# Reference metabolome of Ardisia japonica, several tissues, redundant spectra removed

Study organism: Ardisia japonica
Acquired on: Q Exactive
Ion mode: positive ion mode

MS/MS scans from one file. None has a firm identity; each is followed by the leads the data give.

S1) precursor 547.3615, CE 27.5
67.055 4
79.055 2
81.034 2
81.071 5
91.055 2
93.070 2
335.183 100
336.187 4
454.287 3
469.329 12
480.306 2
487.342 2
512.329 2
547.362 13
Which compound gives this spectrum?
Formula candidates: C30H52NaO7+ (64% of fragment height).

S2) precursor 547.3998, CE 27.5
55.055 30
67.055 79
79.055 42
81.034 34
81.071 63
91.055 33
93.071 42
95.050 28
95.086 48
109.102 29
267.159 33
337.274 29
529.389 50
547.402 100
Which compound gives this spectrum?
Best ion formula, uncertain: C33H55O6+. (p = 0.85).
Fragment ions: m/z 547.402 C33H55O6+ precursor; m/z 529.389 C33H53O5+ loss of H2O; m/z 337.274 C21H37O3+; m/z 267.159 C15H23O4+; m/z 109.102 C8H13+; m/z 95.086 C7H11+; m/z 95.050 C6H7O+; m/z 93.071 C7H9+; m/z 91.055 C7H7+; m/z 81.071 C6H9+; m/z 81.034 C5H5O+; m/z 79.055 C6H7+; m/z 67.055 C5H7+; m/z 55.055 C4H7+

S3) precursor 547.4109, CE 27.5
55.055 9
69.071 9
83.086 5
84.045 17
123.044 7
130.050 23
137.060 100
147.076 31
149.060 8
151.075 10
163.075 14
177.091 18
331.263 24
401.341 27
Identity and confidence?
Best ion formula, uncertain: C32H55N2O5+. (p = 0.65).
Fragment ions: m/z 401.341 C27H45O2+ loss of C5H10N2O3; m/z 331.263 C22H35O2+; m/z 177.091 C11H13O2+; m/z 163.075 C10H11O2+; m/z 151.075 C9H11O2+; m/z 149.060 C9H9O2+; m/z 147.076 C5H11N2O3+; m/z 137.060 C8H9O2+; m/z 130.050 C5H8NO3+; m/z 123.044 C7H7O2+; m/z 84.045 C4H6NO+; m/z 83.086 C6H11+; m/z 69.071 C5H9+; m/z 55.055 C4H7+

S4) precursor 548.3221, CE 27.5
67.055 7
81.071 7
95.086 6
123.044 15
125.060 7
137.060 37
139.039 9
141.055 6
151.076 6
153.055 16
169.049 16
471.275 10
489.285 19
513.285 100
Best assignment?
Best ion formula, uncertain: C30H46NO8+. (p = 0.86).
Fragment ions: m/z 513.285 C30H41O7+ loss of H2O + NH3; m/z 489.285 C28H41O7+ loss of C2H5NO; m/z 471.275 C28H39O6+ loss of C2H7NO2; m/z 169.049 C8H9O4+; m/z 153.055 C8H9O3+; m/z 151.076 C9H11O2+; m/z 141.055 C7H9O3+; m/z 139.039 C7H7O3+; m/z 137.060 C8H9O2+; m/z 125.060 C7H9O2+; m/z 123.044 C7H7O2+; m/z 95.086 C7H11+; m/z 81.071 C6H9+; m/z 67.055 C5H7+

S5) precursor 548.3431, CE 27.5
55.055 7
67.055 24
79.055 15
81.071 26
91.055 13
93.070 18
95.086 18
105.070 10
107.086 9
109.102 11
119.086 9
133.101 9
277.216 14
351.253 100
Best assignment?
A weak lead: MGMG 18:3;O, C27H46O10, [M+NH4]+. (p = 0.54).
Fragment ions: m/z 351.253 C21H35O4+ loss of C6H15NO6; m/z 277.216 C18H29O2+; m/z 133.101 C10H13+; m/z 119.086 C9H11+; m/z 109.102 C8H13+; m/z 107.086 C8H11+; m/z 105.070 C8H9+; m/z 95.086 C7H11+; m/z 93.070 C7H9+; m/z 91.055 C7H7+; m/z 81.071 C6H9+; m/z 79.055 C6H7+; m/z 67.055 C5H7+; m/z 55.055 C4H7+

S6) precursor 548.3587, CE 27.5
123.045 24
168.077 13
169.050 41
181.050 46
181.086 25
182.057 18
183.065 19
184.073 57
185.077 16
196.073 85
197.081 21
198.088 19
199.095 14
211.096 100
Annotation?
Low-mass fragments fit 169.050 C8H9O4+, 123.045 C7H7O2+.

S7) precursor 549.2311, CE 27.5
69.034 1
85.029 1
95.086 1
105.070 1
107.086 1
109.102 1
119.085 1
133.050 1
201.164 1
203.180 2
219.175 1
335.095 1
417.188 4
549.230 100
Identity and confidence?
Best ion formula, uncertain: C26H38NaO11+. (p = 0.84).
Fragment ions: m/z 549.230 C26H38NaO11+ precursor; m/z 417.188 C21H30NaO7+ loss of C5H8O4; m/z 335.095 C11H20NaO10+; m/z 219.175 C15H23O+; m/z 203.180 C15H23+; m/z 201.164 C15H21+; m/z 133.050 C5H9O4+; m/z 119.085 C9H11+; m/z 109.102 C8H13+; m/z 107.086 C8H11+; m/z 105.070 C8H9+; m/z 95.086 C7H11+; m/z 85.029 C4H5O2+; m/z 69.034 C4H5O+

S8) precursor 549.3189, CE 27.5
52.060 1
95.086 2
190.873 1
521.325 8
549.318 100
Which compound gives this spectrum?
Best ion formula, uncertain: C32H46NaO6+. (p = 0.77).
Fragment ions: m/z 549.318 C32H46NaO6+ precursor; m/z 521.325 C31H46NaO5+ loss of CO; m/z 95.086 C7H11+

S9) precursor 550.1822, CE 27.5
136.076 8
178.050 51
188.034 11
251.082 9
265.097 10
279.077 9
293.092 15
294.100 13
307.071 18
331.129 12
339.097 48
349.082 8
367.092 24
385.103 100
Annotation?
C28H28N3O9+; most likely C28H27N3O9 as [M+H]+. No structure assigned. (p = 0.77).
Fragment ions: m/z 385.103 C19H17N2O7+ loss of C9H11NO2; m/z 367.092 C19H15N2O6+ loss of C9H13NO3; m/z 349.082 C19H13N2O5+; m/z 339.097 C18H15N2O5+; m/z 331.129 C17H19N2O5+; m/z 307.071 C17H11N2O4+; m/z 294.100 C17H14N2O3+•; m/z 293.092 C17H13N2O3+; m/z 279.077 C16H11N2O3+; m/z 265.097 C16H13N2O2+; m/z 251.082 C15H11N2O2+; m/z 188.034 C10H6NO3+; m/z 178.050 C9H8NO3+; m/z 136.076 C8H10NO+

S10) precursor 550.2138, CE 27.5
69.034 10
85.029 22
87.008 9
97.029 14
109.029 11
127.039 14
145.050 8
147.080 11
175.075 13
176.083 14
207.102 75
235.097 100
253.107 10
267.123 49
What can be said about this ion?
Best ion formula, uncertain: C23H36NO14+. (p = 0.58).
Fragment ions: m/z 267.123 C14H19O5+; m/z 253.107 C13H17O5+; m/z 235.097 C13H15O4+; m/z 207.102 C12H15O3+; m/z 176.083 C11H12O2+•; m/z 175.075 C11H11O2+; m/z 147.080 C10H11O+; m/z 145.050 C6H9O4+; m/z 127.039 C6H7O3+; m/z 109.029 C6H5O2+; m/z 97.029 C5H5O2+; m/z 87.008 C3H3O3+; m/z 85.029 C4H5O2+; m/z 69.034 C4H5O+

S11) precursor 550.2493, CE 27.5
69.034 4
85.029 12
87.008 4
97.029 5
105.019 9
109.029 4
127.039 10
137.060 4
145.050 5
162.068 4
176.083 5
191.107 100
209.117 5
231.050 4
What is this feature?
C24H40NO13+; most likely C24H36O13 as [M+NH4]+. No structure assigned. (p = 0.81).
Fragment ions: m/z 231.050 C9H11O7+; m/z 209.117 C12H17O3+; m/z 191.107 C12H15O2+; m/z 145.050 C6H9O4+; m/z 127.039 C6H7O3+; m/z 109.029 C6H5O2+; m/z 105.019 C3H5O4+; m/z 97.029 C5H5O2+; m/z 87.008 C3H3O3+; m/z 85.029 C4H5O2+

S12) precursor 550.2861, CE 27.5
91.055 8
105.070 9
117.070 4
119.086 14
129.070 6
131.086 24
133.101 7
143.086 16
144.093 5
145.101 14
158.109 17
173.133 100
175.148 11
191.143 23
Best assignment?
C25H44NO12+; most likely C25H40O12 as [M+NH4]+. No structure assigned. (p = 0.75).
Fragment ions: m/z 191.143 C13H19O+; m/z 175.148 C13H19+; m/z 173.133 C13H17+; m/z 158.109 C12H14+•; m/z 145.101 C11H13+; m/z 143.086 C11H11+; m/z 133.101 C10H13+; m/z 131.086 C10H11+; m/z 129.070 C10H9+; m/z 119.086 C9H11+; m/z 105.070 C8H9+; m/z 91.055 C7H7+

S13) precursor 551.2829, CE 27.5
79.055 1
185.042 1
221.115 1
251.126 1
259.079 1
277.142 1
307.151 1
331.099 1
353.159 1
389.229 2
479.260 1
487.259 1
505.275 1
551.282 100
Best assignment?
Best ion formula, uncertain: C27H44NaO10+. (p = 0.81).
Fragment ions: m/z 551.282 C27H44NaO10+ precursor; m/z 389.229 C21H34NaO5+ loss of C6H10O5; m/z 353.159 C18H25O7+ loss of C9H19NaO3; m/z 331.099 C12H20NaO9+; m/z 307.151 C15H24NaO5+; m/z 277.142 C14H22NaO4+; m/z 259.079 C9H16NaO7+; m/z 251.126 C12H20NaO4+; m/z 221.115 C11H18NaO3+; m/z 185.042 C6H10NaO5+; m/z 79.055 C6H7+

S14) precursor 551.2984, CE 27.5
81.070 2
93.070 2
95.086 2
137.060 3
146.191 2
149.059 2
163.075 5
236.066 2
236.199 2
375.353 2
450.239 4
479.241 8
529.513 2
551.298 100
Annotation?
Low-mass fragments fit 95.086 C7H11+, 93.070 C7H9+, 81.070 C6H9+.

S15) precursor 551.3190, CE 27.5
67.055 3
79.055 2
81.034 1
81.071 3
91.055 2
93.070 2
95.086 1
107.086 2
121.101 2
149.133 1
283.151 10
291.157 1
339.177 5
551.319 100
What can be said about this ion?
Low-mass fragments fit 121.101 C9H13+, 107.086 C8H11+, 95.086 C7H11+, 93.070 C7H9+.
